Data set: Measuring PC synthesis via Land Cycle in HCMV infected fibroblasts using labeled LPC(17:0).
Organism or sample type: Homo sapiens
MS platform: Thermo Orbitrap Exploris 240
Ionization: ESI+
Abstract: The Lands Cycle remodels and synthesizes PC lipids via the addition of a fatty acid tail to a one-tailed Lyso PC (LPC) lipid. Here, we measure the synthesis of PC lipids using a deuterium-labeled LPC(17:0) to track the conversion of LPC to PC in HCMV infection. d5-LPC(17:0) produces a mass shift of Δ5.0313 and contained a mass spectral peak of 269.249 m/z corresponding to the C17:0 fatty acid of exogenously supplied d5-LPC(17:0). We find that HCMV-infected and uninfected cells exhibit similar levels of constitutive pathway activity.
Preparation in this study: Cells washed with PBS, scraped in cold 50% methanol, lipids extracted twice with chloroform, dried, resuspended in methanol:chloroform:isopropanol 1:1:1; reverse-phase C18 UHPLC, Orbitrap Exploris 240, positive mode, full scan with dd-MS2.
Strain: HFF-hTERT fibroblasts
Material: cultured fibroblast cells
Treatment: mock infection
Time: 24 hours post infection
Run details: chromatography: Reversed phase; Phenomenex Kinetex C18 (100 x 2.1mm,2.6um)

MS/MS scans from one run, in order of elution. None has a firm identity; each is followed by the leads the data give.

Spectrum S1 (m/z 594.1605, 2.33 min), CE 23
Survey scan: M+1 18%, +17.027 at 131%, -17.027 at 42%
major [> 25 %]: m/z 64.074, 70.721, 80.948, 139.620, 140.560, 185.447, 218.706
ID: Ion formula probably C30H28NO12+. This scan alone may not settle the call. Some main peaks are unassigned, so the spectrum may be mixed.

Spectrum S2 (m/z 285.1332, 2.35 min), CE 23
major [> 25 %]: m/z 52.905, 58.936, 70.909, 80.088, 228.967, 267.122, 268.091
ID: Ion formula C14H21O6+; adduct and structure open. This scan alone may not settle the call. The spectrum may be mixed.

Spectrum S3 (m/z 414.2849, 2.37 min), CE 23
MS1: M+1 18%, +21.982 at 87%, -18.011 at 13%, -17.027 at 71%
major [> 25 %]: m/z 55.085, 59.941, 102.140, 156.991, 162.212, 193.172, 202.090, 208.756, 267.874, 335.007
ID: Ion formula probably C22H40NO6+. Another ion of the same compound would help confirm this. Some main peaks are unassigned, so the spectrum may be mixed.

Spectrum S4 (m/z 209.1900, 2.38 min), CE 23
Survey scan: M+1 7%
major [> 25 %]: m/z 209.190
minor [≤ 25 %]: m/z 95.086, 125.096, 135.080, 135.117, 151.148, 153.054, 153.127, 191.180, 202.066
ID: Ion formula C14H25O+; adduct and structure open.
Fragment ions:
- 209.190 C14H25O+ (precursor)
- 191.180 C14H23+ (loss of H2O)
- 153.127 C10H17O+ (loss of C4H8)
- 151.148 C11H19+ (loss of C3H6O)
- 135.117 C10H15+ (loss of C4H10O)
- 125.096 C8H13O+ (loss of C6H12)
- 95.086 C7H11+
Candidates, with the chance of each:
- 2,4,7,9-Tetramethyl-5-decyne-4,7-diol, CC(C)CC(C)(O)C#CC(C)(O)CC(C)C as [M+H-H2O]+: 30%
- 1,3a,7,7,7a-pentamethyl-3,4,5,6-tetrahydro-1H-inden-2-one, CC1C(=O)CC2(C)CCCC(C)(C)C12C as [M+H]+: 6%
- 2-hexyl-4,4-dimethylcyclohex-2-en-1-one, CCCCCCC1=CC(C)(C)CCC1=O as [M+H]+: 3%
- 3-hexyl-5,5-dimethylcyclohex-2-en-1-one, CCCCCCC1=CC(=O)CC(C)(C)C1 as [M+H]+: 3%
- none of these: 58%

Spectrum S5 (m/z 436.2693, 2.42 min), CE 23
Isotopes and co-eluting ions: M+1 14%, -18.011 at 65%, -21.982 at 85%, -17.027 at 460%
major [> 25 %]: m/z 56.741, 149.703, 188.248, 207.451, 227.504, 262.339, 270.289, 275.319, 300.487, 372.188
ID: Ion formula probably C24H38NO6+. Another ion of the same compound would help confirm this. Some main peaks are unassigned, so the spectrum may be mixed.

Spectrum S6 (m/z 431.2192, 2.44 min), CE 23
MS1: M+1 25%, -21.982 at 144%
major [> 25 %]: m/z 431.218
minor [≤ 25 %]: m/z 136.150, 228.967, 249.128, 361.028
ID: Ion formula probably C26H32NaO4+. Another ion of the same compound would help confirm this.

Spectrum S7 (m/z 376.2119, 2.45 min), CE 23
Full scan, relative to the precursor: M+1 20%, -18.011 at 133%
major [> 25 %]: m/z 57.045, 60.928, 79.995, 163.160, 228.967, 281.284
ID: Ion formula probably C21H30NO5+. Another ion of the same compound would help confirm this. Some main peaks are unassigned, so the spectrum may be mixed.

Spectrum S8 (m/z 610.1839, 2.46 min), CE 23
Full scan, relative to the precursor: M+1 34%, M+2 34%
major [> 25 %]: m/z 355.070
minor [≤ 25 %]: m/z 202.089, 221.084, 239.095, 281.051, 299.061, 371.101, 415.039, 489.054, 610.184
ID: Likely siloxane background ion.

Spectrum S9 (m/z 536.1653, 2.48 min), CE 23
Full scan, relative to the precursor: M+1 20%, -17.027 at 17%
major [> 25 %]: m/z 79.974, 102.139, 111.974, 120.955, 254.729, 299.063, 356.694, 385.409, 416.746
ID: Likely siloxane background ion. This scan alone may not settle the call.

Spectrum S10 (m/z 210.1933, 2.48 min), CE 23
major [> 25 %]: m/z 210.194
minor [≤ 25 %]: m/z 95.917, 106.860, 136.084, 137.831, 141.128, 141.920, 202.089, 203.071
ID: Ion formula probably C14H25O+. The selected precursor is its M+1 isotope peak.

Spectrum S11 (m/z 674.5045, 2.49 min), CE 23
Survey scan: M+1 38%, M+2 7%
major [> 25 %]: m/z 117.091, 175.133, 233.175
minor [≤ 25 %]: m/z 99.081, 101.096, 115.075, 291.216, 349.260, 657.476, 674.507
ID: [M+NH4]+ of C33H68O12, probably PPG (11), CC(O)COC(C)COC(C)COC(C)COC(C)COC(C)COC(C)COC(C)COC(C)COC(C)COC(C)CO.
Fragment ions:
- 674.507 C33H72NO12+ (precursor)
- 657.476 C33H69O12+ (loss of NH3)
- 291.216 C15H31O5+
- 233.175 C12H25O4+
- 175.133 C9H19O3+
- 117.091 C6H13O2+
- 115.075 C6H11O2+
- 101.096 C6H13O+
- 99.081 C6H11O+
Candidates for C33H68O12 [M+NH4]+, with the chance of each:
- PPG (11), CC(O)COC(C)COC(C)COC(C)COC(C)COC(C)COC(C)COC(C)COC(C)COC(C)COC(C)CO: 70%
- none of these: 30%

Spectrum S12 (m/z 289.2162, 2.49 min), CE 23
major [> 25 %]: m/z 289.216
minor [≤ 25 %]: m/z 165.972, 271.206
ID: Ion formula C19H29O2+; adduct and structure open. This scan alone may not settle the call. The spectrum may be mixed.
Fragment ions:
- 289.216 C19H29O2+ (precursor)
- 271.206 C19H27O+ (loss of H2O)
Candidates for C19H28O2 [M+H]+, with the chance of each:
- Dehydroepiandrosterone, CC12CCC3C(CC=C4CC(O)CCC43C)C1CCC2=O: 27%
- CC12CCC3C(CCC4C(=O)CCCC43C)C1CCC2=O: 4%
- androstanedione, CC12CCC3C(CCC4CC(=O)CCC43C)C1CCC2=O: 4%
- none of these: 65%

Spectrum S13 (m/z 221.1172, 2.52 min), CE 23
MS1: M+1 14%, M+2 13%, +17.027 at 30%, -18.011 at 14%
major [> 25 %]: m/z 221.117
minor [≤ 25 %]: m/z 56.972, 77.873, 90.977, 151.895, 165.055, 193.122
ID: Ion formula C13H17O3+; adduct and structure open. This scan alone may not settle the call.

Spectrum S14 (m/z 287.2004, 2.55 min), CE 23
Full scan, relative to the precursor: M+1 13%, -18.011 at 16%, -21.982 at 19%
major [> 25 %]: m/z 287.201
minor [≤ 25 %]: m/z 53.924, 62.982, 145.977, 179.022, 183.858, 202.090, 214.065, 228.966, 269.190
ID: Ion formula probably C19H27O2+. This scan alone may not settle the call.

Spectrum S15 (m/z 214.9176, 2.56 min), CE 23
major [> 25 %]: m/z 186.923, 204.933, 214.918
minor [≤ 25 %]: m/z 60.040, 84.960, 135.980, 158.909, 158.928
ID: Likely inorganic or metal-containing ion. The spectrum may be mixed.

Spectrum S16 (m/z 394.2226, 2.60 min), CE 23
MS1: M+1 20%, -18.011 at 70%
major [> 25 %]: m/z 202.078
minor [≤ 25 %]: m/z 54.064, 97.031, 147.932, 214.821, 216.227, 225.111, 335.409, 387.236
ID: Tentative formulas, best first: C21H32NO6+, score 0.26. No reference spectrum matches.

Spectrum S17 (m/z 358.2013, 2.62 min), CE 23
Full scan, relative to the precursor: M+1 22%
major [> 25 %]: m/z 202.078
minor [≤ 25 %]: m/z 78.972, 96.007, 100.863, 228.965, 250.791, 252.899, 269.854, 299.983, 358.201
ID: Ion formula probably C21H28NO4+. This scan alone may not settle the call. Some main peaks are unassigned, so the spectrum may be mixed.

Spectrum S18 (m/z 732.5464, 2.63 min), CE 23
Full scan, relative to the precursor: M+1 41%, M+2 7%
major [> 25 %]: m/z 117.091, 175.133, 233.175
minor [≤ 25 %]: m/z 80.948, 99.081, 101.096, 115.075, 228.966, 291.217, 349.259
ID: [M+NH4]+ of C36H74O13, probably PPG (12), CC(O)COC(C)COC(C)COC(C)COC(C)COC(C)COC(C)COC(C)COC(C)COC(C)COC(C)COC(C)CO.
Fragment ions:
- 349.259 C18H37O6+
- 291.217 C15H31O5+
- 233.175 C12H25O4+
- 175.133 C9H19O3+
- 117.091 C6H13O2+
- 115.075 C6H11O2+
- 101.096 C6H13O+
- 99.081 C6H11O+
Candidates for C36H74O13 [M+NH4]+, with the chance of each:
- PPG (12), CC(O)COC(C)COC(C)COC(C)COC(C)COC(C)COC(C)COC(C)COC(C)COC(C)COC(C)COC(C)CO: 87%
- none of these: 13%

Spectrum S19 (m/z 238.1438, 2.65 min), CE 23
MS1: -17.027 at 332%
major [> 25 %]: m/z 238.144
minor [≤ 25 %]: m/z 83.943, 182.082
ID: Ion formula C13H20NO3+; adduct and structure open. This scan alone may not settle the call.
Fragment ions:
- 238.144 C13H20NO3+ (precursor)
- 182.082 C9H12NO3+ (loss of C4H8)

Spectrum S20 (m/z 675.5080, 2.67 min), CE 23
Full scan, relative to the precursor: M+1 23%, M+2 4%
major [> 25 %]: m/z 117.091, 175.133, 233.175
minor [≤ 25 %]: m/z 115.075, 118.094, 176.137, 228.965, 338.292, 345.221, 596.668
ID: [M+NH4]+ of C33H68O12, probably PPG (11), CC(O)COC(C)COC(C)COC(C)COC(C)COC(C)COC(C)COC(C)COC(C)COC(C)COC(C)CO. The selected precursor is its M+1 isotope peak.

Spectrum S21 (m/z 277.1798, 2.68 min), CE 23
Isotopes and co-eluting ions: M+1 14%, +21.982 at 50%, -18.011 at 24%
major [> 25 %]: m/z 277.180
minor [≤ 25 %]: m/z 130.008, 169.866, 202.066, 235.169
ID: Ion formula probably C17H25O3+.

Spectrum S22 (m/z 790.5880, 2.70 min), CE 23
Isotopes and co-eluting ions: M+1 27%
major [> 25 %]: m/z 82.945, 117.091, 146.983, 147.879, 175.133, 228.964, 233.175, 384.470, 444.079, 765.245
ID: Ion formula C39H84NO14+; adduct and structure open. This scan alone may not settle the call. Some main peaks are unassigned, so the spectrum may be mixed.

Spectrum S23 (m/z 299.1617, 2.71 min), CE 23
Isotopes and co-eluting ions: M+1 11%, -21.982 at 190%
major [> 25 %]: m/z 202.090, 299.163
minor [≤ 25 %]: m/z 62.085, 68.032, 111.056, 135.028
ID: Ion formula C17H24NaO3+; adduct and structure open. Another ion of the same compound would help confirm this.

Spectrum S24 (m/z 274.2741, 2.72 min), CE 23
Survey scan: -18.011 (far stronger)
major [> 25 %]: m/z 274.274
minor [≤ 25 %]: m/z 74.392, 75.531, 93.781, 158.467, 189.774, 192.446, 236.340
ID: Ion formula probably C16H36NO2+. This scan alone may not settle the call.

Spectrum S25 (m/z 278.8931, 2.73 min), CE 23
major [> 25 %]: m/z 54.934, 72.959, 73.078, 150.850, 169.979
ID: Likely inorganic or metal-containing ion. The spectrum may be mixed.

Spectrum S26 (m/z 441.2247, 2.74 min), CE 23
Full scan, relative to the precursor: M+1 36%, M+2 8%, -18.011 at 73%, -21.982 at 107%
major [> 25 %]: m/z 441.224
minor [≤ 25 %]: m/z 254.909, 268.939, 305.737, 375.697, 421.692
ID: Ion formula probably C24H34NaO6+. This scan alone may not settle the call.

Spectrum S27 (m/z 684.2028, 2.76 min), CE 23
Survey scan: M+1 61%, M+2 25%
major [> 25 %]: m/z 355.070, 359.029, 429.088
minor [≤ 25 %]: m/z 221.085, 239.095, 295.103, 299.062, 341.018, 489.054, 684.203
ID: Likely siloxane background ion.

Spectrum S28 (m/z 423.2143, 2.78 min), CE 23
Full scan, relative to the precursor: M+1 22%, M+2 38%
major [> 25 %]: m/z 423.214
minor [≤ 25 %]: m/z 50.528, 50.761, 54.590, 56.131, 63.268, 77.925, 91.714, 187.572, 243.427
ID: Ion formula probably C24H32NaO5+. Another ion of the same compound would help confirm this.

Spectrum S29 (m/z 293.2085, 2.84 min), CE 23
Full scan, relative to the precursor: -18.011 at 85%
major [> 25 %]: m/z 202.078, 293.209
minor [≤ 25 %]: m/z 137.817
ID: Ion formula probably C16H30NaO3+. Another ion of the same compound would help confirm this.

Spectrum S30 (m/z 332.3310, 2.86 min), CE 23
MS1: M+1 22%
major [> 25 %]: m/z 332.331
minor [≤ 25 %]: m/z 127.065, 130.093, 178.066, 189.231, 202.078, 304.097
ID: Ion formula probably C23H42N+.

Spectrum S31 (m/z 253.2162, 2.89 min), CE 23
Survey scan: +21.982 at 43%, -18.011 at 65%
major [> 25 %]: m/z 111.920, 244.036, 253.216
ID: Ion formula probably C16H29O2+. This scan alone may not settle the call.

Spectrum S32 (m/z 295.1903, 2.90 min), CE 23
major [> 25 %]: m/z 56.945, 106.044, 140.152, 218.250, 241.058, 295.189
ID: Ion formula probably C17H27O4+. Another ion of the same compound would help confirm this. The spectrum may be mixed.

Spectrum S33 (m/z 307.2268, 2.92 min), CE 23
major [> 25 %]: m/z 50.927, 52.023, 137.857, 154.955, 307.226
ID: Ion formula probably C19H31O3+. Another ion of the same compound would help confirm this. The spectrum may be mixed.

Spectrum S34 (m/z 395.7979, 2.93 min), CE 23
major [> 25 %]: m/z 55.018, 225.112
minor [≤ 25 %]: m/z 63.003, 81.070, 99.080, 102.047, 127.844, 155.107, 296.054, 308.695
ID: Formula: undetermined. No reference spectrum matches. The spectrum may be mixed.
